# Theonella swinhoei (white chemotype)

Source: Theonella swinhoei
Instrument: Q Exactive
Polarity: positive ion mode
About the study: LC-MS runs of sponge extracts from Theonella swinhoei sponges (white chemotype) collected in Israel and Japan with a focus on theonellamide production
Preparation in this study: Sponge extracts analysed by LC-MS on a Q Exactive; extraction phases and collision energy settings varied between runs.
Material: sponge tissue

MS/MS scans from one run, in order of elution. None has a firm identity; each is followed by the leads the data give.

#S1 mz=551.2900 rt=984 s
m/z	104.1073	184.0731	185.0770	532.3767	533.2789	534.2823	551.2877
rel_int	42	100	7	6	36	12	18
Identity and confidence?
By mass alone: 104.1073 C5H14NO+.

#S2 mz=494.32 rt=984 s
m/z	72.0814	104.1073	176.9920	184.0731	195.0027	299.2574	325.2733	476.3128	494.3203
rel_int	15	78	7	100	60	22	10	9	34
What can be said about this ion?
By mass alone: 104.1073 C5H14NO+, 72.0814 C4H10N+.

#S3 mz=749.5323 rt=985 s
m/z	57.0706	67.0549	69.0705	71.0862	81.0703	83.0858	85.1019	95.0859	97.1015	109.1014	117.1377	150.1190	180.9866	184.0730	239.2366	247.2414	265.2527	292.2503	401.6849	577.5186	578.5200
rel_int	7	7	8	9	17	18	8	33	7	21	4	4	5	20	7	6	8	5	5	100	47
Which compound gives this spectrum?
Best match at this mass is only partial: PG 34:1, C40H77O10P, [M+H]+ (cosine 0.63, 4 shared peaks). By mass alone: 109.1014 C8H13+, 97.1015 C7H13+, 95.0859 C7H11+, 85.1019 C6H13+, 83.0858 C6H11+, 81.0703 C6H9+, 71.0862 C5H11+, 69.0705 C5H9+, 67.0549 C5H7+, 57.0706 C4H9+.

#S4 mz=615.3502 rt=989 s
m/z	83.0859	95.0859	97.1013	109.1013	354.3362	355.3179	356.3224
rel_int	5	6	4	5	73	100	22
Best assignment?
By mass alone: 109.1013 C8H13+, 95.0859 C7H11+, 83.0859 C6H11+.

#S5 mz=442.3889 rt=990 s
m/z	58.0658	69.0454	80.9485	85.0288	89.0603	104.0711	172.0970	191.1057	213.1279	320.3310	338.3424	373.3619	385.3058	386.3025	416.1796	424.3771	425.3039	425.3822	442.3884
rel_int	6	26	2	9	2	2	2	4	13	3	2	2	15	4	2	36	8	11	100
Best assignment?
By mass alone: 172.0970 C8H14NO3+, 104.0711 C4H10NO2+, 89.0603 C4H9O2+, 85.0288 C4H5O2+, 69.0454 C3H5N2+, 58.0658 C3H8N+.

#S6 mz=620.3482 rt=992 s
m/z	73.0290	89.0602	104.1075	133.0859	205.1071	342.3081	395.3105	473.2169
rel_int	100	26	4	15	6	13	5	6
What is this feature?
By mass alone: 133.0859 C6H13O3+, 89.0602 C4H9O2+, 73.0290 C3H5O2+.

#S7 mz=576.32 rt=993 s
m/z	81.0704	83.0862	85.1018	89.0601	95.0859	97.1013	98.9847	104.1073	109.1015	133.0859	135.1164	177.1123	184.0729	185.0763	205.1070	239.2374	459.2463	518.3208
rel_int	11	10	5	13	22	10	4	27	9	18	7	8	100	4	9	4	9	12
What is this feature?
By mass alone: 133.0859 C6H13O3+, 109.1015 C8H13+, 104.1073 C5H14NO+, 97.1013 C7H13+, 95.0859 C7H11+, 89.0601 C4H9O2+, 83.0862 C6H11+, 81.0704 C6H9+.

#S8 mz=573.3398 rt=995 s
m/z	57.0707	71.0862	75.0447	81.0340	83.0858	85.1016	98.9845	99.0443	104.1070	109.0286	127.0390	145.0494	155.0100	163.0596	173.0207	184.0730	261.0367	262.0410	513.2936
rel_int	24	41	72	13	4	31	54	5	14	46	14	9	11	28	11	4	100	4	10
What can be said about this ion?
By mass alone: 127.0390 C6H7O3+, 109.0286 C6H5O2+, 104.1070 C5H14NO+, 99.0443 C5H7O2+, 85.1016 C6H13+, 81.0340 C5H5O+, 75.0447 C3H7O2+, 71.0862 C5H11+.

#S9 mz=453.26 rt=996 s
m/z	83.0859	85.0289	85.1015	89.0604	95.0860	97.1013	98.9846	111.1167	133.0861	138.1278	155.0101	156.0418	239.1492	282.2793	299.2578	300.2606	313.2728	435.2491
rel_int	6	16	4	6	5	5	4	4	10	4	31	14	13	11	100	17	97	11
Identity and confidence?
By mass alone: 133.0861 C6H13O3+, 95.0860 C7H11+, 89.0604 C4H9O2+, 85.0289 C4H5O2+, 83.0859 C6H11+.

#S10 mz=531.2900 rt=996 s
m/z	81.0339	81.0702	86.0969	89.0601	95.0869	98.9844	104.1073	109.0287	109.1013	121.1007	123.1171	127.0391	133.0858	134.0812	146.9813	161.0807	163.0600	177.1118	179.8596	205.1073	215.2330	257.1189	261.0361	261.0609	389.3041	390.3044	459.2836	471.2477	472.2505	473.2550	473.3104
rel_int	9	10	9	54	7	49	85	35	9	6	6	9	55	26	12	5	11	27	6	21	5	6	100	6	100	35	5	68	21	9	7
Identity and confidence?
By mass alone: 134.0812 C5H12NO3+, 127.0391 C6H7O3+, 123.1171 C9H15+, 109.1013 C8H13+, 109.0287 C6H5O2+, 104.1073 C5H14NO+, 89.0601 C4H9O2+, 86.0969 C5H12N+, 81.0702 C6H9+, 81.0339 C5H5O+.

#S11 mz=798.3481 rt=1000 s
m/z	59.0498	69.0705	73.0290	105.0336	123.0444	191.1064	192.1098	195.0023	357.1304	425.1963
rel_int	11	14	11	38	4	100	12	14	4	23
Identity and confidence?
By mass alone: 73.0290 C3H5O2+, 69.0705 C5H9+, 59.0498 C3H7O+.

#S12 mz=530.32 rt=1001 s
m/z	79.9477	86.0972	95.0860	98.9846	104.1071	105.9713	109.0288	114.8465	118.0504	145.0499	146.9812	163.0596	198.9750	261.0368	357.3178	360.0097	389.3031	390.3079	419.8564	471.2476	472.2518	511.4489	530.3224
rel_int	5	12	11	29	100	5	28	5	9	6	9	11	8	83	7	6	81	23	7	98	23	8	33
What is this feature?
By mass alone: 145.0499 C6H9O4+, 118.0504 C4H8NO3+, 109.0288 C6H5O2+, 104.1071 C5H14NO+, 95.0860 C7H11+, 86.0972 C5H12N+.

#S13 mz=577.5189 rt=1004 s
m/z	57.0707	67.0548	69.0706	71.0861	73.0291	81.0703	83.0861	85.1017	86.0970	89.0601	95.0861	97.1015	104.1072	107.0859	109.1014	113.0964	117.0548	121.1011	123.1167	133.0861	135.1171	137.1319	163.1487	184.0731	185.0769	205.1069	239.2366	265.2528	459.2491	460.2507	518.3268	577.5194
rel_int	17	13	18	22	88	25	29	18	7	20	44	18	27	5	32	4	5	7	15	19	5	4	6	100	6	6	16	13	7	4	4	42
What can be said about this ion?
By mass alone: 163.1487 C12H19+, 133.0861 C6H13O3+, 123.1167 C9H15+, 121.1011 C9H13+, 109.1014 C8H13+, 104.1072 C5H14NO+, 97.1015 C7H13+, 95.0861 C7H11+, 89.0601 C4H9O2+, 86.0970 C5H12N+, 85.1017 C6H13+, 83.0861 C6H11+, 81.0703 C6H9+, 73.0291 C3H5O2+, 71.0861 C5H11+, 69.0706 C5H9+, 67.0548 C5H7+.

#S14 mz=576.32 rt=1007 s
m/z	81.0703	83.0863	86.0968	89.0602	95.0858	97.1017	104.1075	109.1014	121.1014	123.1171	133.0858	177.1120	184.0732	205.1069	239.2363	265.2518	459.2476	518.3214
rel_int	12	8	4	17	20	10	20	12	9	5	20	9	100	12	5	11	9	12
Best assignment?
By mass alone: 121.1014 C9H13+, 109.1014 C8H13+, 104.1075 C5H14NO+, 97.1017 C7H13+, 95.0858 C7H11+, 89.0602 C4H9O2+, 83.0863 C6H11+, 81.0703 C6H9+.

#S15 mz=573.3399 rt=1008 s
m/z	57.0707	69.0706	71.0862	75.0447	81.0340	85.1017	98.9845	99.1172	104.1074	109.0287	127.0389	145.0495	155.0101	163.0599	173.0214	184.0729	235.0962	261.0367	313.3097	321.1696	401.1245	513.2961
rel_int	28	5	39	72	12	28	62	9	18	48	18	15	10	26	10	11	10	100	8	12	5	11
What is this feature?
By mass alone: 127.0389 C6H7O3+, 109.0287 C6H5O2+, 104.1074 C5H14NO+, 99.1172 C7H15+, 85.1017 C6H13+, 81.0340 C5H5O+, 75.0447 C3H7O2+, 71.0862 C5H11+, 69.0706 C5H9+.
